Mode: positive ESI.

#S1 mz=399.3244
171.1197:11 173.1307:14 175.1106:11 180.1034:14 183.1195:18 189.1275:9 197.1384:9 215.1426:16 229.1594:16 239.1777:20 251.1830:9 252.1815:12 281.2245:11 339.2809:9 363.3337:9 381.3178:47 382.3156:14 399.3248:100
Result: Best ion formula, uncertain: C27H43O2+. Elutes at 366 s.

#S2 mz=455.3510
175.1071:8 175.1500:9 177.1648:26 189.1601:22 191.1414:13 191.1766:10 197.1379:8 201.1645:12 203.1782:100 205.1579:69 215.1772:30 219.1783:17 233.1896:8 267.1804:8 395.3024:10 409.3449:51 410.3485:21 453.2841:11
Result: Composition C30H47O3+; not identified further. Elutes at 403 s.

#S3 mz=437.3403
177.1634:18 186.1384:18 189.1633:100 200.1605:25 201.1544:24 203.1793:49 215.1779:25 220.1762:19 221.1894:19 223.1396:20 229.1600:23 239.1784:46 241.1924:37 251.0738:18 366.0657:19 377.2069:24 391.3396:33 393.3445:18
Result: Composition C30H45O2+; not identified further. Some main peaks are unassigned, so the spectrum may be mixed. Elutes at 404 s.

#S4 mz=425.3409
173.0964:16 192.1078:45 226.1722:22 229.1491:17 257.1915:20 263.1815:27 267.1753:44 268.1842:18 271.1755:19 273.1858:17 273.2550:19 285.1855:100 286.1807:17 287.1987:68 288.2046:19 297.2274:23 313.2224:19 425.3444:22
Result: Composition C29H45O2+; not identified further. Elutes at 366 s.

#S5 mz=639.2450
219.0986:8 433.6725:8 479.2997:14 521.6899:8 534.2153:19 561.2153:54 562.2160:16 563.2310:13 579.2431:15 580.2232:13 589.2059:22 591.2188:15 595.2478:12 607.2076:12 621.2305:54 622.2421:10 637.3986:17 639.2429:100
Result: Composition C35H35N4O8+; not identified further. Elutes at 384 s.

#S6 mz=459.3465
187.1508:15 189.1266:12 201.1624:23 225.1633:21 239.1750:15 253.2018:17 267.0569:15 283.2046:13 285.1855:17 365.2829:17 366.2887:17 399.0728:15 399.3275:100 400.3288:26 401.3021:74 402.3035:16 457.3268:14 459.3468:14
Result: Composition C29H47O4+; not identified further. Elutes at 363 s.

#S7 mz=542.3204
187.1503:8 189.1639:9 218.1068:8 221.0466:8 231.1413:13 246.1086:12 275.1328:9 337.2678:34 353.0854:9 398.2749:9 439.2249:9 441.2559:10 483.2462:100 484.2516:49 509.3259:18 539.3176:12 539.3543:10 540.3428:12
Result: Best ion formula, uncertain: C26H50NNaO7P+. Elutes at 380 s.

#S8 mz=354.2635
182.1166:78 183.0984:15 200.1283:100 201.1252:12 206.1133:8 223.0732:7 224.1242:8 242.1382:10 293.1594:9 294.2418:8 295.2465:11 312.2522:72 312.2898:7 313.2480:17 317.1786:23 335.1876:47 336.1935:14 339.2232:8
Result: Composition C20H36NO4+; not identified further. A better scan would help confirm this. Estimated probability 0.95. Elutes at 397 s.
Peak assignments: 312.2522 C18H34NO3+ | 294.2418 C18H32NO2+ | 242.1382 C12H20NO4+ | 200.1283 C10H18NO3+ | 182.1166 C10H16NO2+

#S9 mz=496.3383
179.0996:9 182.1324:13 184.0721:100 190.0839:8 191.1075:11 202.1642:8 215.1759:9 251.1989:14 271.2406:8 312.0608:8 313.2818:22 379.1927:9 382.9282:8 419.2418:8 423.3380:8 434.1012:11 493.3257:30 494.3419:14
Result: Best ion formula, uncertain: C24H51NO7P+. Estimated probability 0.81. Elutes at 385 s.
Peak assignments: 271.2406 C20H31+ | 184.0721 C9H12O4+•

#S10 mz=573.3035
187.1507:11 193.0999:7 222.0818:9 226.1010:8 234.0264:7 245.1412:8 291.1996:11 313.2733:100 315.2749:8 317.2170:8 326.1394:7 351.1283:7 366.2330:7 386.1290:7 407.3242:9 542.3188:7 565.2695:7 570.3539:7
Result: Tentatively the lipid LPI 16:0 (C25H49O12P, [M+H]+). A better scan would help confirm this. Estimated probability 0.69. Elutes at 376 s.
Peak assignments: 313.2733 C19H37O3+

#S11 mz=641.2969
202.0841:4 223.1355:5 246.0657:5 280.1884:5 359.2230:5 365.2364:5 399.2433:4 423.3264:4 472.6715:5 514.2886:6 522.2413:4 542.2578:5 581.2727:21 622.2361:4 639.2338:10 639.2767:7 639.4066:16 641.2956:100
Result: Best ion formula, uncertain: C36H41N4O7+. A better scan would help confirm this. Estimated probability 0.77. Elutes at 399 s.
Peak assignments: 641.2956 precursor | 581.2727 C34H37N4O5+ | 399.2433 C27H31N2O+ | 365.2364 C24H31NO2+• | 246.0657 C15H8N3O+ | 223.1355 C16H17N+•
Candidates for C36H40N4O7 [M+H]+, with the chance of each: 0.14 CCC1c2cc3[nH]c4c(c3C)C(=O)C(O)(C(=O)OC)c4c3nc(cc4[nH]c(cc(n2)C1C)c(C(C)=O)c4C)C(C)C3CCC(=O)OC | 0.12 CC(=O)OC(C)C1=C(C)c2cc3[nH]c(cc4[nH]c(cc5nc(cc1n2)C(C)=C5CCC(=O)O)c(CCC(=O)O)c4C)c(C)c3C(C)O | 0.09 CC(=O)OC(C)C1=C(C)c2cc3nc(cc4[nH]c(cc5[nH]c(cc1n2)c(C)c5C(C)O)c(C)c4CCC(=O)O)C(CCC(=O)O)=C3C | 0.65 other

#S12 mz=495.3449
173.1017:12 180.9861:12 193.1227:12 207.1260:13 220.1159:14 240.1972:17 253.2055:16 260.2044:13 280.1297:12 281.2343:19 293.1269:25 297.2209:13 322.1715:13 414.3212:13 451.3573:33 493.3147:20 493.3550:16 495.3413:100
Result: Best ion formula, uncertain: C30H48NaO4+. A better scan would help confirm this. Some main peaks are unassigned, so the spectrum may be mixed. Elutes at 404 s.

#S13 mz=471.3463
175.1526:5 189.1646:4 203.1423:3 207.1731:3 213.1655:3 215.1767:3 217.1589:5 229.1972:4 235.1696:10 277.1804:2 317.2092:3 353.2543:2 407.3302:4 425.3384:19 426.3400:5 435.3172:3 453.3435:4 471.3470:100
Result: C30H47O4+; most likely C30H46O4 as [M+H]+. No structure assigned. Elutes at 400 s.

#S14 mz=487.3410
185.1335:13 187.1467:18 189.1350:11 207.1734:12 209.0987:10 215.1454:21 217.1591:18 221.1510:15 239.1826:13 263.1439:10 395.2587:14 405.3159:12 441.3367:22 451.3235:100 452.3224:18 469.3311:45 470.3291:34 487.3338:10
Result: Composition C30H47O5+; not identified further. Elutes at 382 s.

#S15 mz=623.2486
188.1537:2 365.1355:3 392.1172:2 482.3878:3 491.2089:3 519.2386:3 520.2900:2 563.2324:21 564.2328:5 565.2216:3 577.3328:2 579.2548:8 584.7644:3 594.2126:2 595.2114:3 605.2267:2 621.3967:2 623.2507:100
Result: Composition C35H35N4O7+; not identified further. A better scan would help confirm this. Elutes at 406 s.

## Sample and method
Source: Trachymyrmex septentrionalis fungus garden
Mass spectrometer: maXis
Method: C18 reversed phase, ESI, maXis Q-TOF
Extract: dichloromethane/methanol
Material: fungus garden
Dataset: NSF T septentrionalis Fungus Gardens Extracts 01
